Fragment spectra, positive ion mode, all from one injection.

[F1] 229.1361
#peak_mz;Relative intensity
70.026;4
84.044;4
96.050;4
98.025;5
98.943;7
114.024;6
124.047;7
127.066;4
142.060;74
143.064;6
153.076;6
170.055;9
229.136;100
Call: By mass alone: 84.044 C4H6NO+. Elutes at 19 s.

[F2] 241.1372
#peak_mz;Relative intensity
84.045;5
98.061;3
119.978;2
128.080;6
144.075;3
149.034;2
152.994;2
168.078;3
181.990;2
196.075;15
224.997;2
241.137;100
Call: By mass alone: 98.061 C5H8NO+, 84.045 C4H6NO+. Possible markers: 84.045 (glutamate or glutamine fragment). Elutes at 27 s.

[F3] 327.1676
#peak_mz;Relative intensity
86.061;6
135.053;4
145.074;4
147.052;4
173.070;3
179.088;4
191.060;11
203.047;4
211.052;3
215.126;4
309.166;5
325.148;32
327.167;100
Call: Ion formula probably C17H24N2NaO3+. This scan alone may not settle the call. Elutes at 160 s.

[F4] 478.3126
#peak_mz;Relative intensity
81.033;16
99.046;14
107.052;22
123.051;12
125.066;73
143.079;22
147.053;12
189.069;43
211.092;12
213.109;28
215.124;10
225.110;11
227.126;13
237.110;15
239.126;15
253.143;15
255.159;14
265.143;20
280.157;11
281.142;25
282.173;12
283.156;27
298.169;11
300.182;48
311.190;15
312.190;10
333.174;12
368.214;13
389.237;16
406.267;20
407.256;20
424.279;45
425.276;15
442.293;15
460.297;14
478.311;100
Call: Neutral losses: 3 H2O to 424.279. By mass alone: 81.033 C5H5O+. Elutes at 164 s.

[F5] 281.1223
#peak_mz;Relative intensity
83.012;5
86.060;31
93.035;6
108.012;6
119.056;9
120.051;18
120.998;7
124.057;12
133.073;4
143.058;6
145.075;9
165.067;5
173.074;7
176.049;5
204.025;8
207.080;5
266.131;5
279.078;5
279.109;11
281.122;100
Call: By mass alone: 86.060 C4H8NO+. Elutes at 164 s.

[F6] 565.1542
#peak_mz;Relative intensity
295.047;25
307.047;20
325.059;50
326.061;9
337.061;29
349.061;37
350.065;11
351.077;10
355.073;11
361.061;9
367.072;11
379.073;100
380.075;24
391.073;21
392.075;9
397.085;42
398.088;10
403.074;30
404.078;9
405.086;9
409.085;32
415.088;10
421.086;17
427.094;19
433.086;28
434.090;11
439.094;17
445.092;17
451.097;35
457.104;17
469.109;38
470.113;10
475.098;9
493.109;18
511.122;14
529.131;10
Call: Neutral losses: 2 H2O to 529.131, 3 H2O to 511.122. Elutes at 166 s.

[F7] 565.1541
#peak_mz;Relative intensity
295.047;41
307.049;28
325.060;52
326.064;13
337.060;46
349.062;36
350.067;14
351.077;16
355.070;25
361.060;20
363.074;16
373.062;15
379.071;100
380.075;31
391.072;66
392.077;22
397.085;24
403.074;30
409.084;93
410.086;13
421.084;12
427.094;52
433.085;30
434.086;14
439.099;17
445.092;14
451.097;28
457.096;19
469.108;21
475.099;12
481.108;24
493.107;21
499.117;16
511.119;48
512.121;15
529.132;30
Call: Neutral losses: 2 H2O to 529.132. Elutes at 167 s.

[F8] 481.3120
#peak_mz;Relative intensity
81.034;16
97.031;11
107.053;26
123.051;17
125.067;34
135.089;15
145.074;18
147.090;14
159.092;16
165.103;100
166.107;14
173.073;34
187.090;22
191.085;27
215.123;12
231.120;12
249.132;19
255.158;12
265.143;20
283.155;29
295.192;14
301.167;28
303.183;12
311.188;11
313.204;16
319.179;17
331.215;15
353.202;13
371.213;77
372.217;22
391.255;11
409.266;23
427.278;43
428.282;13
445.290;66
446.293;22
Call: Neutral losses: 2 H2O to 445.290. By mass alone: 159.092 C10H11N2+, 81.034 C5H5O+. Possible markers: 159.092 (tryptophan immonium). Elutes at 180 s.

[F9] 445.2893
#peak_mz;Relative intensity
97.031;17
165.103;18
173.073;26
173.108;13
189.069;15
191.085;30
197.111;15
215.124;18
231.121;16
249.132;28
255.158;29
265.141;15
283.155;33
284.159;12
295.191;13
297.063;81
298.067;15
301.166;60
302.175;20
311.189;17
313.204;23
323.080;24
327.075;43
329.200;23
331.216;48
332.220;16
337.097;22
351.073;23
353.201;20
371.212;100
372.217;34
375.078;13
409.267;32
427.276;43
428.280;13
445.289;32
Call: Neutral losses: 2 H2O to 409.267. By mass alone: 173.108 C11H13N2+, 165.103 C9H13N2O+. Elutes at 180 s.

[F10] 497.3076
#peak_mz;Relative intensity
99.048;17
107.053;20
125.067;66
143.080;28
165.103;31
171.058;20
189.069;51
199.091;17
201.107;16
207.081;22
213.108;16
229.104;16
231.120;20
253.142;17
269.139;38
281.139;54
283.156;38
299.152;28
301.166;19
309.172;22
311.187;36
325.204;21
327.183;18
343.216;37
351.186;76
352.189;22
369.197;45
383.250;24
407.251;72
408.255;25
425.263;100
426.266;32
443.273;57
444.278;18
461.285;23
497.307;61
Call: Neutral losses: 2 H2O to 461.285. Elutes at 181 s.

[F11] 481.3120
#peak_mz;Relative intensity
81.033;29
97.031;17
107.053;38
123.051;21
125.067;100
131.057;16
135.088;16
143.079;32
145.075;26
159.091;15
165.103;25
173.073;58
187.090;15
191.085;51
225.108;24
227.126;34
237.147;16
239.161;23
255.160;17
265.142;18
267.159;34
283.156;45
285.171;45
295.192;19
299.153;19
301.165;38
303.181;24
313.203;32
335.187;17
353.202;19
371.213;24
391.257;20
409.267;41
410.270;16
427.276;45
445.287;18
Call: By mass alone: 165.103 C9H13N2O+, 81.033 C5H5O+. Elutes at 183 s.

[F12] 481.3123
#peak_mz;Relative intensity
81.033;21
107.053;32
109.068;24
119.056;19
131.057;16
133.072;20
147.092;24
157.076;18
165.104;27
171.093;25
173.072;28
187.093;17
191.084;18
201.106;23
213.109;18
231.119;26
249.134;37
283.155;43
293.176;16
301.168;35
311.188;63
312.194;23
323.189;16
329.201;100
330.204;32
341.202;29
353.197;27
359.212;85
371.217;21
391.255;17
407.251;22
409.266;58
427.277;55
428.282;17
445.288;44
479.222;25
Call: By mass alone: 157.076 C10H9N2+, 147.092 C9H11N2+, 81.033 C5H5O+. Elutes at 189 s.

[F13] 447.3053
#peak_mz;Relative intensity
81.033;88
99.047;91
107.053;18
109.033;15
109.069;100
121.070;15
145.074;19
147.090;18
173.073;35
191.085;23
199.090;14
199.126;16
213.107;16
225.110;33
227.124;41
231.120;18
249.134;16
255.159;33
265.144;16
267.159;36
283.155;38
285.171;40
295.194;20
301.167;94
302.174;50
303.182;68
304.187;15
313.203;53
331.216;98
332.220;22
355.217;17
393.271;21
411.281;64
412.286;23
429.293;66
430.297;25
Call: Neutral losses: H2O to 429.293. By mass alone: 81.033 C5H5O+. Elutes at 195 s.

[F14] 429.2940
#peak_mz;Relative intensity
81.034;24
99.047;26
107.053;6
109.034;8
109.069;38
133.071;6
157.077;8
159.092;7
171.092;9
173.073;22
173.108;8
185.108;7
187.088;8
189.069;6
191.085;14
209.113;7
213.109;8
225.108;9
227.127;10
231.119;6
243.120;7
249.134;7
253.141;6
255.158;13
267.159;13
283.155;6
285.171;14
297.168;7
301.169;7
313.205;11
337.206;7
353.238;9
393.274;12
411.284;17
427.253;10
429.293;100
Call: Neutral losses: H2O to 411.284. By mass alone: 171.092 C11H11N2+, 159.092 C10H11N2+, 81.034 C5H5O+. Possible markers: 159.092 (tryptophan immonium). Elutes at 195 s.

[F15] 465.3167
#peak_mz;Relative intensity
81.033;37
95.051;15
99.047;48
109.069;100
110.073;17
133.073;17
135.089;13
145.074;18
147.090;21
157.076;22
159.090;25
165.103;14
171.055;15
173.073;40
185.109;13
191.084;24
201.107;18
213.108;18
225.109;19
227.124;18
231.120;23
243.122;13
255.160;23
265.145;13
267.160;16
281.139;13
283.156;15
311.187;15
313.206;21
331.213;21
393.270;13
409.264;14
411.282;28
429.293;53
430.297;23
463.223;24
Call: By mass alone: 171.055 C10H7N2O+, 157.076 C10H9N2+, 81.033 C5H5O+. Elutes at 195 s.

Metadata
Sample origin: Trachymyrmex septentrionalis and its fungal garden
Mass spectrometer: impact HD
Study design: Extracts of Trachymyrmex septentrionalis fungus gardens were collected on sampling trips in New Jersey (2017) and North Carolina (2019) and profiled by LC-MS/MS. The design is observational, comparing sampling region and garden chamber, with blanks, QC and standards included.
Extract: dichloromethane:methanol 2:1
Chamber: top
Latitude and longitude as deposited: 34.70 N, 78.62 W
Material: fungus garden
Project: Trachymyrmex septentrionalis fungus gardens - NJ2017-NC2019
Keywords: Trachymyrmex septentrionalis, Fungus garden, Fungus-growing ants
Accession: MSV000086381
